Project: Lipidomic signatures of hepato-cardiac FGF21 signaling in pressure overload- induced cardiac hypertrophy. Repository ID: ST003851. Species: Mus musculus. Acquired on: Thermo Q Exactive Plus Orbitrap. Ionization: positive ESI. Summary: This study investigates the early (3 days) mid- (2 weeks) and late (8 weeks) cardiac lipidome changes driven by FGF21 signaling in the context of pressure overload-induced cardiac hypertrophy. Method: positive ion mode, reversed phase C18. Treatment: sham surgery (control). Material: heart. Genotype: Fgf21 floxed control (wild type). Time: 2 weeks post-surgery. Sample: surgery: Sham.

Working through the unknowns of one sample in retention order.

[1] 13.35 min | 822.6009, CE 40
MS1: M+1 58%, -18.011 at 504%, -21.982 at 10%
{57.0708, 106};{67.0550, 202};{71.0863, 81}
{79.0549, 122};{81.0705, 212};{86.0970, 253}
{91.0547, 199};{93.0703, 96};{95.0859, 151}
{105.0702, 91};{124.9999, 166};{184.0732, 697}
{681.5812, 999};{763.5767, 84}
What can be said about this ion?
Tentative composition C47H85NO8P+. Estimated probability 0.86.
Fragment ions: 57.0708 = C4H9+ | 67.0550 = C5H7+ | 71.0863 = C5H11+ | 79.0549 = C6H7+ | 81.0705 = C6H9+ | 86.0970 = C5H12N+ | 91.0547 = C7H7+ | 93.0703 = C7H9+ | 95.0859 = C7H11+ | 105.0702 = C8H9+ | 124.9999 = C2H6O4P+ | 184.0732 = C5H15NO4P+

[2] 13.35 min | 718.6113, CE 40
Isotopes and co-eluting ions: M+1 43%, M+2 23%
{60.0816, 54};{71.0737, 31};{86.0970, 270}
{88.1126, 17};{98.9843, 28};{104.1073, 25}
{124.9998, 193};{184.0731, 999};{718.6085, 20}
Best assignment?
Tentative composition C41H85NO6P+. Estimated probability 0.81.
Fragment ions: 60.0816 = C3H10N+ | 86.0970 = C5H12N+ | 124.9998 = C2H6O4P+ | 184.0731 = C5H15NO4P+ | 718.6085 = precursor

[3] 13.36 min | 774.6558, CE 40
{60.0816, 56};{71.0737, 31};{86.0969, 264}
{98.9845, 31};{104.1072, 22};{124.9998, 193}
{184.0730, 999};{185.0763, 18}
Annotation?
Likely the lipid SM 39:1;O2 (C44H89N2O6P, [M+H]+). The selected precursor is its M+1 isotope peak. Estimated probability 0.71. The spectrum may be mixed.

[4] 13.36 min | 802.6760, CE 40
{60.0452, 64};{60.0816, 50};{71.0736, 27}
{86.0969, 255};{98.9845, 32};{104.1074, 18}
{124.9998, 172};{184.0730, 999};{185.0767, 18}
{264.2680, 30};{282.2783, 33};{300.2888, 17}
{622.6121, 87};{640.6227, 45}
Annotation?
Tentative composition C45H93N3O6P+. This ion alone may not settle the call. Estimated probability 0.68. The spectrum may be mixed.
Fragment ions: 60.0452 = C2H6NO+ | 60.0816 = C3H10N+ | 86.0969 = C5H12N+ | 124.9998 = C2H6O4P+ | 622.6121 = C40H80NO3+ (C5H13N2O3P lost)

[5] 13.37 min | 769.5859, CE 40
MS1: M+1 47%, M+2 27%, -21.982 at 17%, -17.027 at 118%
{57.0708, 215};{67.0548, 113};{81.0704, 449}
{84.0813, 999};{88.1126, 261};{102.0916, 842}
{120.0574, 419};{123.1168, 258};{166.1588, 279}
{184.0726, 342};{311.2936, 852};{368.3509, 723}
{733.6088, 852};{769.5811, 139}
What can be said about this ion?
Low-mass fragments fit 166.1588 C11H20N+, 123.1168 C9H15+, 88.1126 C5H14N+, 84.0813 C5H10N+, 81.0704 C6H9+, 67.0548 C5H7+, 57.0708 C4H9+. No formula scored well. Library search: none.

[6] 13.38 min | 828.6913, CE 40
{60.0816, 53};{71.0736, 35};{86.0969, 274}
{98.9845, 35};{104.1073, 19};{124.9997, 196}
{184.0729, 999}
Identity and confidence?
Low-mass fragments fit 86.0969 C5H12N+, 60.0816 C3H10N+. No formula scored well. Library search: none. The spectrum may be mixed.

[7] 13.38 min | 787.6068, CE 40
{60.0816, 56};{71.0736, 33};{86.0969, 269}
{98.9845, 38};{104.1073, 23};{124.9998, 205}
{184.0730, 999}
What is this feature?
Tentative composition C44H85NO8P+. The selected precursor is its M+1 isotope peak. Estimated probability 0.79. The spectrum may be mixed.

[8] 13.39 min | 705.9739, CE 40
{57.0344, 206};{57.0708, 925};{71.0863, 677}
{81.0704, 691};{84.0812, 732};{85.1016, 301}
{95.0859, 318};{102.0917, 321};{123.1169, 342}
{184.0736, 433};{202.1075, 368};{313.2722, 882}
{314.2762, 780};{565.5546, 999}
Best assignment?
Low-mass fragments fit 123.1169 C9H15+, 95.0859 C7H11+, 85.1016 C6H13+, 84.0812 C5H10N+, 81.0704 C6H9+, 71.0863 C5H11+, 57.0708 C4H9+, 57.0344 C3H5O+. No formula scored well. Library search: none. The spectrum may be mixed.

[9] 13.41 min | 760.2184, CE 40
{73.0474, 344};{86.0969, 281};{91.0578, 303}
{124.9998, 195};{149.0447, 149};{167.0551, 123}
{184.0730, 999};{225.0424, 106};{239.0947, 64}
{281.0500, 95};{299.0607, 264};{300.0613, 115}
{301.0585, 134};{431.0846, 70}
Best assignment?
Low-mass fragments fit 86.0969 C5H12N+. No formula scored well. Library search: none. The spectrum may be mixed.

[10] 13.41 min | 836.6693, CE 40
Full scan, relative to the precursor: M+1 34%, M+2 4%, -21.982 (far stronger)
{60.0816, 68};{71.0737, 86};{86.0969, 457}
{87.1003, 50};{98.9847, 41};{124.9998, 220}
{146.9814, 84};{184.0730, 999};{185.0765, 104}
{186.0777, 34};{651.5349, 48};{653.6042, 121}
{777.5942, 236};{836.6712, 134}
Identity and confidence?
Tentative composition C47H93N2NaO6P+. Likely class: Sphingolipids. The selected precursor is its M+1 isotope peak. Estimated probability 0.90.

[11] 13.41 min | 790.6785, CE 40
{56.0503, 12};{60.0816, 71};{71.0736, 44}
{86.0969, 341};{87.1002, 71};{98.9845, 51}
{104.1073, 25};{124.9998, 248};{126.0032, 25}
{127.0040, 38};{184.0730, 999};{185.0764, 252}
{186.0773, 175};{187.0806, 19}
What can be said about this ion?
A weak lead: SM 39:1;O2, C44H89N2O6P, [M+NH4]+. This ion alone may not settle the call. Estimated probability 0.56. The spectrum may be mixed.
Fragment ions: 60.0816 = C3H10N+ | 86.0969 = C5H12N+ | 98.9845 = H4O4P+ | 124.9998 = C2H6O4P+

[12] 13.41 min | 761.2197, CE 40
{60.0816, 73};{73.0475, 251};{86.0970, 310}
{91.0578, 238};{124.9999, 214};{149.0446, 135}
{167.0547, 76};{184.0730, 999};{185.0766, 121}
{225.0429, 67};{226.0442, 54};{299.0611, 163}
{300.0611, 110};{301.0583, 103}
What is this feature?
Low-mass fragments fit 86.0970 C5H12N+, 60.0816 C3H10N+. No formula scored well. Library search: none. The spectrum may be mixed.

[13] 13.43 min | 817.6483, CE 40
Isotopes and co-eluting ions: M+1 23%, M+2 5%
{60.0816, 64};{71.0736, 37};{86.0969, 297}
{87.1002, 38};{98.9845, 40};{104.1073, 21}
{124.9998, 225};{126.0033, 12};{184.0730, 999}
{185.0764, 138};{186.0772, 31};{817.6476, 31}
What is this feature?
Lipid PC 38:1 (C46H90NO8P, [M+H]+); chains and positions are not fixed. The selected precursor is its M+1 isotope peak. Estimated probability 0.91.

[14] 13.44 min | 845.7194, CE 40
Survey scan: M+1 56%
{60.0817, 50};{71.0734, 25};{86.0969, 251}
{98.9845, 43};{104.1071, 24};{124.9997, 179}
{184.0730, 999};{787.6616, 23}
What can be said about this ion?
Low-mass fragments fit 86.0969 C5H12N+, 60.0817 C3H10N+. No formula scored well. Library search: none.

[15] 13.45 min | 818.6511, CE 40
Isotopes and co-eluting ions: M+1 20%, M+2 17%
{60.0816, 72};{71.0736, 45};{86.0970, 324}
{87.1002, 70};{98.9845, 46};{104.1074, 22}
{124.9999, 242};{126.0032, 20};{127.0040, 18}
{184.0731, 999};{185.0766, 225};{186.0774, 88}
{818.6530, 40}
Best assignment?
Likely the lipid PC 38:1 (C46H90NO8P, [M+H]+). The selected precursor is its M+2 isotope peak. Estimated probability 0.82.

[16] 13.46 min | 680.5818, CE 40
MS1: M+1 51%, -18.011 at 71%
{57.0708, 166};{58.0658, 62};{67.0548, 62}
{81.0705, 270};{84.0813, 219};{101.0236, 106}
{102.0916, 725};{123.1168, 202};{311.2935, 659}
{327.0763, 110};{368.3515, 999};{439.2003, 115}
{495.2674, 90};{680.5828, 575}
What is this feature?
Tentative composition C41H78NO6+. The call may need more than this one scan. Estimated probability 0.61.
Fragment ions: 57.0708 = C4H9+ | 67.0548 = C5H7+ | 81.0705 = C6H9+ | 101.0236 = C4H5O3+ | 123.1168 = C9H15+ | 368.3515 = C23H46NO2+ | 680.5828 = precursor

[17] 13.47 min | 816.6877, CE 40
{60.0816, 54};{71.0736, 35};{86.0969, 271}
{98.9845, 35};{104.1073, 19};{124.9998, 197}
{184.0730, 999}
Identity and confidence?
Low-mass fragments fit 86.0969 C5H12N+, 60.0816 C3H10N+. No formula scored well. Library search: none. The spectrum may be mixed.

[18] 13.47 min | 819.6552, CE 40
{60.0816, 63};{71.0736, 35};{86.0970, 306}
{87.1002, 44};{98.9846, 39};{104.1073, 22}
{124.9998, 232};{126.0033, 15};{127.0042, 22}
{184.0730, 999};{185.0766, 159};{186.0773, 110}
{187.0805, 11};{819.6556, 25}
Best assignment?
Likely formula C45H88NO8P ([M+NH4]+, ion C45H92N2O8P+). Estimated probability 0.72. The spectrum may be mixed.
Fragment ions: 60.0816 = C3H10N+ | 86.0970 = C5H12N+ | 124.9998 = C2H6O4P+ | 184.0730 = C5H15NO4P+ | 819.6556 = precursor

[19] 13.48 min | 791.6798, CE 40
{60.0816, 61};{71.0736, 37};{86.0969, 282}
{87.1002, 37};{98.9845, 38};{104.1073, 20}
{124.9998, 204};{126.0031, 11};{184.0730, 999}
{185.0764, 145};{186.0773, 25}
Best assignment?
Likely the lipid SM 40:0;O2 (C45H93N2O6P, [M+H]+). The selected precursor is its M+2 isotope peak. Estimated probability 0.72. The spectrum may be mixed.

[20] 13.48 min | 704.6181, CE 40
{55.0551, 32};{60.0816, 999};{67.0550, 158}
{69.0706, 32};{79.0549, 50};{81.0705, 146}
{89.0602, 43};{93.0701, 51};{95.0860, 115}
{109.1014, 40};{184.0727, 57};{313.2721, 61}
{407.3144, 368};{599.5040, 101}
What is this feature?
Low-mass fragments fit 95.0860 C7H11+, 93.0701 C7H9+, 81.0705 C6H9+, 79.0549 C6H7+, 67.0550 C5H7+, 60.0816 C3H10N+. No formula scored well. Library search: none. The spectrum may be mixed.

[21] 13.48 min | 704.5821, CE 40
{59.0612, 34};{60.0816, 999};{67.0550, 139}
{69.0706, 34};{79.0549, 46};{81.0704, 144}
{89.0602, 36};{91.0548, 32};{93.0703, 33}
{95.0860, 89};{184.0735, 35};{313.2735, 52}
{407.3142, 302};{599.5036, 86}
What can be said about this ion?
Tentative composition C43H78NO6+. Estimated probability 0.51. The spectrum may be mixed.
Fragment ions: 67.0550 = C5H7+ | 79.0549 = C6H7+ | 81.0704 = C6H9+ | 95.0860 = C7H11+ | 313.2735 = C19H37O3+ | 599.5036 = C39H67O4+ (C4H11NO2 lost)

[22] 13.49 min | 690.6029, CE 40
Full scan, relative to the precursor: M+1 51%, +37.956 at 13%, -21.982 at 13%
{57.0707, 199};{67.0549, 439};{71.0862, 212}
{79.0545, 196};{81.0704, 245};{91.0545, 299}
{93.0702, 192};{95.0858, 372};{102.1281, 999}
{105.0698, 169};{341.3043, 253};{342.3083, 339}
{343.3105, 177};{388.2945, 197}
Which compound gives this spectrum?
Tentative composition C43H80NO5+. Estimated probability 0.74.
Fragment ions: 57.0707 = C4H9+ | 67.0549 = C5H7+ | 71.0862 = C5H11+ | 79.0545 = C6H7+ | 81.0704 = C6H9+ | 91.0545 = C7H7+ | 93.0702 = C7H9+ | 95.0858 = C7H11+ | 105.0698 = C8H9+ | 341.3043 = C21H41O3+

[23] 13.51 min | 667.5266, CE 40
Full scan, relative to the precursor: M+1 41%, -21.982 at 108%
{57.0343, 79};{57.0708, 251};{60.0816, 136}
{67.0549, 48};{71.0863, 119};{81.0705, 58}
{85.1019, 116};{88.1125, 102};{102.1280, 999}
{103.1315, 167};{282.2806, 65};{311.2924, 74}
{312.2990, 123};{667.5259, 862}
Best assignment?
Tentative composition C41H72NaO5+. This ion alone may not settle the call. Some main peaks are unassigned, so the spectrum may be mixed.

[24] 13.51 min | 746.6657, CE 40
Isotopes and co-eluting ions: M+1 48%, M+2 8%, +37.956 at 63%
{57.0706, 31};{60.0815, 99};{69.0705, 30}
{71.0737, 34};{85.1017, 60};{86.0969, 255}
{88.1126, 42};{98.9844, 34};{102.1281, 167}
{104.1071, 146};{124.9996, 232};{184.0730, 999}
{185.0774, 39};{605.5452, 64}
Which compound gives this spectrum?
Low-mass fragments fit 104.1071 C5H14NO+, 102.1281 C6H16N+, 86.0969 C5H12N+, 85.1017 C6H13+, 60.0815 C3H10N+. No formula scored well. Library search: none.

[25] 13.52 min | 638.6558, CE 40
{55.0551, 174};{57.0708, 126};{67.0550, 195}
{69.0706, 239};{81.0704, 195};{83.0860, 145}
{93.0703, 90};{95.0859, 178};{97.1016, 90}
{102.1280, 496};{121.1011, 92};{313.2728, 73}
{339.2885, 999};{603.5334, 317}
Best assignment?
Low-mass fragments fit 121.1011 C9H13+, 102.1280 C6H16N+, 97.1016 C7H13+, 95.0859 C7H11+, 93.0703 C7H9+, 83.0860 C6H11+, 81.0704 C6H9+, 69.0706 C5H9+, 67.0550 C5H7+, 57.0708 C4H9+, 55.0551 C4H7+. No formula scored well. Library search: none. The spectrum may be mixed.

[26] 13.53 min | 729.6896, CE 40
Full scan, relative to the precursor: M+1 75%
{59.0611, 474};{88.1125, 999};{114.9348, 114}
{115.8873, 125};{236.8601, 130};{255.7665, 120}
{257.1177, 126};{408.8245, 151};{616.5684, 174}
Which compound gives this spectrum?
Low-mass fragments fit 88.1125 C5H14N+, 59.0611 C2H7N2+. No formula scored well. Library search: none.

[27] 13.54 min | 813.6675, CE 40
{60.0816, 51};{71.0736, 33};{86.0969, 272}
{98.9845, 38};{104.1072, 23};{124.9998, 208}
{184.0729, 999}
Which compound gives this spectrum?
Low-mass fragments fit 86.0969 C5H12N+, 60.0816 C3H10N+. No formula scored well. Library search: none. The spectrum may be mixed.

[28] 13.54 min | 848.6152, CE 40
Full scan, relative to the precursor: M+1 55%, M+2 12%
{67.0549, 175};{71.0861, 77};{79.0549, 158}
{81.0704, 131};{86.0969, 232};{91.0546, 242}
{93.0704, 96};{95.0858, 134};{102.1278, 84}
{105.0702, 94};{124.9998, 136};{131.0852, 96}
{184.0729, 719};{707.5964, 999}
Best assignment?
Composition C49H87NO8P+; not identified further. Likely class: Glycerophospholipids. Estimated probability 0.97.
Fragment ions: 67.0549 = C5H7+ | 71.0861 = C5H11+ | 79.0549 = C6H7+ | 81.0704 = C6H9+ | 86.0969 = C5H12N+ | 91.0546 = C7H7+ | 93.0704 = C7H9+ | 95.0858 = C7H11+ | 102.1278 = C6H16N+ | 105.0702 = C8H9+ | 124.9998 = C2H6O4P+ | 131.0852 = C10H11+ | 184.0729 = C5H15NO4P+

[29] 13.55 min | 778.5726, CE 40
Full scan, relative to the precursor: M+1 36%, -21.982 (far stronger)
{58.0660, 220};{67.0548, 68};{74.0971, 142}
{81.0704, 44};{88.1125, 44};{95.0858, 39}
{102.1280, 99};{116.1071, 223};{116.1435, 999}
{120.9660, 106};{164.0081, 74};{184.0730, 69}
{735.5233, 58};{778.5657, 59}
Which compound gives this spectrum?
Likely the lipid PE O-38:3 (C43H82NO7P, [M+Na]+). This ion alone may not settle the call. Estimated probability 0.87.
Fragment ions: 58.0660 = C3H8N+ | 67.0548 = C5H7+ | 74.0971 = C4H12N+ | 81.0704 = C6H9+ | 88.1125 = C5H14N+ | 102.1280 = C6H16N+ | 116.1071 = C6H14NO+ | 116.1435 = C7H18N+ | 164.0081 = C2H8NNaO4P+ | 778.5657 = precursor
